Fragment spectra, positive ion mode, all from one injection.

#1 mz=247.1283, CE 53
**STRONG, > 50 %** 82.0655 [C5H8N+]
**MEDIUM, 15–50 %** 55.0547 [C4H7+], 70.0654 [C4H8N+], 74.0240 [C2H4NO2+], 128.8983, 198.0666, 218.0648
-> Ion C10H19N2O5+, likely [M+H]+ of C10H18N2O5; structure open. RT = 307 s

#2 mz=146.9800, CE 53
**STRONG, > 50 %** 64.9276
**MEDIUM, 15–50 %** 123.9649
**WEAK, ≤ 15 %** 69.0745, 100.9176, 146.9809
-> Likely inorganic or metal-containing ion. RT = 202 s

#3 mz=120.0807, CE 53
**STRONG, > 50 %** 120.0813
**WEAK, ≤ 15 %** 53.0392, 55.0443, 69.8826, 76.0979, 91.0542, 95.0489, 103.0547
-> Composition C8H10N+; not identified further. May be an in-source fragment. RT = 237 s

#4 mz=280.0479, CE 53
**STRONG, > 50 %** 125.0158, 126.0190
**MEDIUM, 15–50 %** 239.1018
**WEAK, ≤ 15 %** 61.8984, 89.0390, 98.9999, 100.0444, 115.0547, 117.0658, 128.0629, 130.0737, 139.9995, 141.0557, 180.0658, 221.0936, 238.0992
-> No annotation. RT = 206 s

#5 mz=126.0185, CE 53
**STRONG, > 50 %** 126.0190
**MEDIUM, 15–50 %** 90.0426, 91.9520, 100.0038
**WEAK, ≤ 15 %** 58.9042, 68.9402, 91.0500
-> Ion formula probably C7H6Cl+. The selected precursor is its M+1 isotope peak. RT = 218 s

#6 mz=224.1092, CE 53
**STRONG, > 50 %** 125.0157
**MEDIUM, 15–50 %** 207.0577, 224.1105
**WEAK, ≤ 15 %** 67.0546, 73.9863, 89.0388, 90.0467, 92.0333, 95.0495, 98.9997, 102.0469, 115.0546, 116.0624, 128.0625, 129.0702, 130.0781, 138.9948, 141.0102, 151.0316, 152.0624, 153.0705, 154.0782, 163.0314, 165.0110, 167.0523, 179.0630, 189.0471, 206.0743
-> Unknown. The spectrum may be mixed. RT = 225 s

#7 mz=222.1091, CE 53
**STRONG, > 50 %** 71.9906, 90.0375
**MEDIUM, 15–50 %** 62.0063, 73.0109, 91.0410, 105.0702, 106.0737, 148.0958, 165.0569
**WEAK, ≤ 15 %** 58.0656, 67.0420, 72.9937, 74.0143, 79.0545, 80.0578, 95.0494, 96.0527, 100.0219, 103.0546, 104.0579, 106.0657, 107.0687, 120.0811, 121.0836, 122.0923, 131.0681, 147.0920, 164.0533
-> Unknown. The spectrum may be mixed. RT = 225 s

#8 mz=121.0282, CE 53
**STRONG, > 50 %** 65.0389 [C5H5+ loss of C2O2], 121.0289 [C7H5O2+ precursor]
**MEDIUM, 15–50 %** 111.0443
**WEAK, ≤ 15 %** 51.0477, 73.0568, 88.9850, 110.0870
-> Ion formula probably C7H5O2+. RT = 222 s.
Structure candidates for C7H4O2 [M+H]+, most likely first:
  0.13 8-oxabicyclo[3.2.1]octa-1(7),3,5-trien-2-one, O=c1ccc2ccc1o2
  0.06 cyclopenta[b]furan-2-one, O=C1C=C2C=CC=C2O1
  0.81 something else

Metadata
Organism or sample type: Rattus norvegicus
MS platform: Thermo Q Exactive Orbitrap
Dose: 15 mg/kg/day
Treatment: fluoxetine
Time: 3 weeks treatment
Material: serum
Health: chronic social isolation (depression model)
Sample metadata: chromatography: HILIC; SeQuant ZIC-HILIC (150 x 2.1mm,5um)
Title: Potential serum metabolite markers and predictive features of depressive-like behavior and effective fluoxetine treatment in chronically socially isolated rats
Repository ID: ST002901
